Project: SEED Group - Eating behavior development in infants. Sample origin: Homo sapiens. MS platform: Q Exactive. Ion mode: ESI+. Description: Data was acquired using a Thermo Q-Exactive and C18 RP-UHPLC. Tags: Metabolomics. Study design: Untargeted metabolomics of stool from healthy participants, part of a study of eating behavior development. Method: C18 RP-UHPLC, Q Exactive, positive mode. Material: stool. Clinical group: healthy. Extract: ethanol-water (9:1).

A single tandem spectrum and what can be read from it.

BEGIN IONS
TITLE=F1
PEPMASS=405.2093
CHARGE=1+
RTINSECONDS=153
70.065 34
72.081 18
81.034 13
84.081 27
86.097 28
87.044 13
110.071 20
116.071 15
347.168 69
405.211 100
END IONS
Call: Fragments with one fitting formula: 116.071 C5H10NO2+, 87.044 C4H7O2+, 86.097 C5H12N+, 84.081 C5H10N+, 81.034 C5H5O+, 72.081 C4H10N+, 70.065 C4H8N+. Often a marker: 86.097 (leucine or isoleucine immonium), 84.081 (lysine or pipecolate immonium), 70.065 (proline immonium); isomers are possible. Formula: undetermined. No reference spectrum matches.
